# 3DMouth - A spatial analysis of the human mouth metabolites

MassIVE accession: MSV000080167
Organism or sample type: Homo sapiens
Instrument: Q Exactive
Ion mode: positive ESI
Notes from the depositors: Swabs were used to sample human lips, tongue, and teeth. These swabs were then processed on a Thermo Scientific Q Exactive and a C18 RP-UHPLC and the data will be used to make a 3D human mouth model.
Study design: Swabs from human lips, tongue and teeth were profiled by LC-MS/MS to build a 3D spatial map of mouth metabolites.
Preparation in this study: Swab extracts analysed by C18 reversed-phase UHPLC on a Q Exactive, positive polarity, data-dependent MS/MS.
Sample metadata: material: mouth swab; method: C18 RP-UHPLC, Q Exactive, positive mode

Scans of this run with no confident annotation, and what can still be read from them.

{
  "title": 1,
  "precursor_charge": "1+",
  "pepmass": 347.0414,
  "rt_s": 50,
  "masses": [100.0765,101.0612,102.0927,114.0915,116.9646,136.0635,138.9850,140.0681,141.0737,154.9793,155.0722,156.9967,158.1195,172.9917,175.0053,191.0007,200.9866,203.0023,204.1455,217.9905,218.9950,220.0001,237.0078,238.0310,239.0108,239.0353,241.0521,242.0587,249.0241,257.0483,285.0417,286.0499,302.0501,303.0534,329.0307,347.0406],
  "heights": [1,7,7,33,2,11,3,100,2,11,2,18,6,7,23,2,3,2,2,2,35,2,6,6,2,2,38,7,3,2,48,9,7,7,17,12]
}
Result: Likely iron adduct ion: FeC12H19O8+. A better scan would help confirm this.

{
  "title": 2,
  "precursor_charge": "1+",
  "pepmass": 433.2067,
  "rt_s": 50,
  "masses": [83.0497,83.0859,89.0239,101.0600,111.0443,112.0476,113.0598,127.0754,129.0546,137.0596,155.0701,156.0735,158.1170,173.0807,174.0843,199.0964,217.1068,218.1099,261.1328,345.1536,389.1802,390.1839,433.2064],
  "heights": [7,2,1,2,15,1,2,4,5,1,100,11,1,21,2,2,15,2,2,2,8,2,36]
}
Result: [M+H]+ of C20H32O10; best candidate, uncertain: 1,4,7,14,17,20-hexaoxacyclohexacosane-8,13,21,26-tetrone, O=C1CCCCC(=O)OCCOCCOC(=O)CCCCC(=O)OCCOCCO1. Class: Carboxylic acids and derivatives.
Possible structures for C20H32O10 [M+H]+ (probability): 1,4,7,14,17,20-hexaoxacyclohexacosane-8,13,21,26-tetrone, O=C1CCCCC(=O)OCCOCCOC(=O)CCCCC(=O)OCCOCCO1: 0.67; not listed: 0.33

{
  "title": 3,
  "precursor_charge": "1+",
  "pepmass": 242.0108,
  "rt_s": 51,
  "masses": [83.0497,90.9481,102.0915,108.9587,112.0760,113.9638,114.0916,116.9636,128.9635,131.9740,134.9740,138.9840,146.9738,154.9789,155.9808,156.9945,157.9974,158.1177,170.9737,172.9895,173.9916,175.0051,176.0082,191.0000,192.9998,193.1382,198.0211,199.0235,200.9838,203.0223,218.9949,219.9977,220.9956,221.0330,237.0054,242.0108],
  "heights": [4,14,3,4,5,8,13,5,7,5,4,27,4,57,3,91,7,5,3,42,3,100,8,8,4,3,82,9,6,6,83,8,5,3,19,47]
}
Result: Likely iron adduct ion: FeC8H12NO4+.

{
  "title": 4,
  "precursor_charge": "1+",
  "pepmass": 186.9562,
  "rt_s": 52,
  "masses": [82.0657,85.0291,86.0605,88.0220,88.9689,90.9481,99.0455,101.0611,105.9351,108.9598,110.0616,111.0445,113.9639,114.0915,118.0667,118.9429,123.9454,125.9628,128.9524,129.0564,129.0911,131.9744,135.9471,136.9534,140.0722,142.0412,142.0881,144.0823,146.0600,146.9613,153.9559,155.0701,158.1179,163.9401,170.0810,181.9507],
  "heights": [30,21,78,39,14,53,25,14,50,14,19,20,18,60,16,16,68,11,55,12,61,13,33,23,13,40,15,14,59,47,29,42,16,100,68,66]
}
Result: Likely iron adduct ion: FeC4H5NO4+.

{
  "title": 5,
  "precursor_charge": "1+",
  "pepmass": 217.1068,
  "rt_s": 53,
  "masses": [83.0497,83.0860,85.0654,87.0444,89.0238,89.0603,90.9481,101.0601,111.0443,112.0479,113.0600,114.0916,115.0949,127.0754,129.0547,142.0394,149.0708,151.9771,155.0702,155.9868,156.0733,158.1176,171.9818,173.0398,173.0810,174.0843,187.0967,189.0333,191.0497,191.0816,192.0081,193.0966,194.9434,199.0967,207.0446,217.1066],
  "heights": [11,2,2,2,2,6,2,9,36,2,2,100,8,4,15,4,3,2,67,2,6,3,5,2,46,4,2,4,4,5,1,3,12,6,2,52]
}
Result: Best ion formula, uncertain: C10H17O5+.

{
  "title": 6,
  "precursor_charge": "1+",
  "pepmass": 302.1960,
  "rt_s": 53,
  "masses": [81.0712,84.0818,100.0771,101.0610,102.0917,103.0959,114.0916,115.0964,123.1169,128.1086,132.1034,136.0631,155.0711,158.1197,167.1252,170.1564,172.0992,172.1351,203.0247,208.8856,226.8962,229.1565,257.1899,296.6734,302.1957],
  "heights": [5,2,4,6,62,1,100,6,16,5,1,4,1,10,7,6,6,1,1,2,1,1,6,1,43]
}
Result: [M+H]+ of C15H27NO5; best candidate, uncertain: CC1(C)CC(OC(=O)CCC(=O)O)CC(C)(C)N1CCO. A better scan would help confirm this.
Possible structures for C15H27NO5 [M+H]+ (probability): CC1(C)CC(OC(=O)CCC(=O)O)CC(C)(C)N1CCO: 0.51; CC1(C)CC(O)CC(C)(C)N1CCOC(=O)CCC(=O)O: 0.04; CCON1C(C)(C)CC(OC(=O)CCC(=O)O)CC1(C)C: 0.03; CC(O)N1C(C)(C)CC(OC(=O)CCC(=O)O)CC1(C)C: 0.03; not listed: 0.39

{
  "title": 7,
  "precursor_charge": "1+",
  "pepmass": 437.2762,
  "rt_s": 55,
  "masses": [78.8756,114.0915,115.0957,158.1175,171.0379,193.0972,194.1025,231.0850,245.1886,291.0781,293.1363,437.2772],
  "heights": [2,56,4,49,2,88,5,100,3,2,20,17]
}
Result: Formula candidates: C22H37N4O5+ 0.12.

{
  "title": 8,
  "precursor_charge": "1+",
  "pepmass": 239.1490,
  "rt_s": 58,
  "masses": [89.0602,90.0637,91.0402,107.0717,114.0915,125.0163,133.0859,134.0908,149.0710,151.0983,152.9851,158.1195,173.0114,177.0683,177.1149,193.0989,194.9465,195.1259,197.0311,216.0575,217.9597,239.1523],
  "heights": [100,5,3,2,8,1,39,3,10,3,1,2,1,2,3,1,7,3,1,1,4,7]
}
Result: Tentatively pentaethylene glycol, OCCOCCOCCOCCOCCO or a related isomer (C10H22O6, [M+H]+). A better scan would help confirm this.
Possible structures for C10H22O6 [M+H]+ (probability): pentaethylene glycol, OCCOCCOCCOCCOCCO: 0.39; not listed: 0.61

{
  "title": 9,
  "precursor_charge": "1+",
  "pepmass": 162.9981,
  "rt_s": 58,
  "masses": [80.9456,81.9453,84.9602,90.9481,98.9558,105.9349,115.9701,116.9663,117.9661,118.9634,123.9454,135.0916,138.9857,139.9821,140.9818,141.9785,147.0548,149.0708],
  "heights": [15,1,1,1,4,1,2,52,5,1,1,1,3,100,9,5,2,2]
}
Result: Reads as inorganic or metal-containing ion.

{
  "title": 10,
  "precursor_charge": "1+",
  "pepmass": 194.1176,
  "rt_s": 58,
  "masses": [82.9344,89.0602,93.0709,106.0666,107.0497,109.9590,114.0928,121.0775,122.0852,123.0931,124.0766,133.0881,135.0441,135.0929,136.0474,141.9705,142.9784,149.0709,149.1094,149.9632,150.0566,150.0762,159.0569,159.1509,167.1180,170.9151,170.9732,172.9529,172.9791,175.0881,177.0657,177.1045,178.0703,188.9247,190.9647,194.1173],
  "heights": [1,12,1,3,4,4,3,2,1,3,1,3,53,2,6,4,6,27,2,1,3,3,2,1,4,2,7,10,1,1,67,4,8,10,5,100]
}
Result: Mass differences fit C3H9N to 135.0441. Ion formula C11H16NO2+; adduct and structure open.

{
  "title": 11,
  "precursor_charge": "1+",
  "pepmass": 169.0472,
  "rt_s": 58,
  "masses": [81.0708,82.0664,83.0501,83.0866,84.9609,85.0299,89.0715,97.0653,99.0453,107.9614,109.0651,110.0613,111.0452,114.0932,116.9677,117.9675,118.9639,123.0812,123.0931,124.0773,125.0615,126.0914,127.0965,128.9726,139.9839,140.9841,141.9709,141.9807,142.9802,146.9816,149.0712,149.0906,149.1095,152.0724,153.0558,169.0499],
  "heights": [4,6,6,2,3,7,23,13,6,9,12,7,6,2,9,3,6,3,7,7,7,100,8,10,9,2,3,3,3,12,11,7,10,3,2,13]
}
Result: Best ion formula, uncertain: C6H10NaO4+. Some main peaks are unassigned, so the spectrum may be mixed.

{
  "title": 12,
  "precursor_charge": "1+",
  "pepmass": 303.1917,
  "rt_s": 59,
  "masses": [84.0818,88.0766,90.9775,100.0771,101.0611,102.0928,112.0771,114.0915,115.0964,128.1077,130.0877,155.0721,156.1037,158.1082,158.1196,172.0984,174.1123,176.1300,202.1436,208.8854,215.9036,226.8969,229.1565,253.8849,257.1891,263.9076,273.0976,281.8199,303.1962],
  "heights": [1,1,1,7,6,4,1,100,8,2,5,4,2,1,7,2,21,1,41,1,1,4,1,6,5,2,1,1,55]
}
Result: Low-mass fragments fit 158.1196 C8H16NO2+. Formula candidates: C14H27N2O5+ 0.78. If right, neutral C14H26N2O5, [M+H]+.

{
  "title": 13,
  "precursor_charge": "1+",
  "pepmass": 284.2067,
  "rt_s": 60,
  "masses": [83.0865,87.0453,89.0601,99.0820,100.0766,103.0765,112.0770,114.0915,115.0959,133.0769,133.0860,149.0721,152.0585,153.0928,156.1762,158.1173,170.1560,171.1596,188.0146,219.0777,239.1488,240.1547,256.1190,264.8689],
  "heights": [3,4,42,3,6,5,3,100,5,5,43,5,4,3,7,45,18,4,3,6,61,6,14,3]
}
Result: Mass differences fit C2H7N to 239.1488. Best ion formula, uncertain: C12H30NO6+. A better scan would help confirm this.

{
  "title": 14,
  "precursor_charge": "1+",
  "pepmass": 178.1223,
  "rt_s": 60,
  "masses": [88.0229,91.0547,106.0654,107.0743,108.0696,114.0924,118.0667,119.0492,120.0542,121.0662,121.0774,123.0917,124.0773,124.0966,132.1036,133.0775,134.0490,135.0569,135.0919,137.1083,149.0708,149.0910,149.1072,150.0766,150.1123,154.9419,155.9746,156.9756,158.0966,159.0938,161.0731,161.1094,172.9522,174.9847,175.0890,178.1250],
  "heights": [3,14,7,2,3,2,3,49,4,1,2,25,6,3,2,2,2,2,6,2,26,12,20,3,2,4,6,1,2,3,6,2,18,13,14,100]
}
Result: Mass differences fit C3H9N to 119.0492. Best ion formula, uncertain: C11H16NO+.

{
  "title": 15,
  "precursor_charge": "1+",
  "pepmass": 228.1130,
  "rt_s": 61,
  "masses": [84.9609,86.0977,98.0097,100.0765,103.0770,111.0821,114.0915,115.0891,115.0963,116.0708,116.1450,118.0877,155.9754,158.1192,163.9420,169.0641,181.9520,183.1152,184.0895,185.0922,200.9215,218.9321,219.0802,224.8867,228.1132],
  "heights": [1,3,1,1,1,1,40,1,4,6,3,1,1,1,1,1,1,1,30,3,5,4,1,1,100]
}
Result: Best ion formula, uncertain: C11H15N3NaO+. This ion alone may not settle the call.

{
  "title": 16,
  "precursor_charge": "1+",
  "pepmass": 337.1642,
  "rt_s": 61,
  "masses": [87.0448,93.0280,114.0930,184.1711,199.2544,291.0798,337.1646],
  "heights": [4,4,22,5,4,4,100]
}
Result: Low-mass fragments fit 114.0930 C6H12NO+, 87.0448 C4H7O2+.
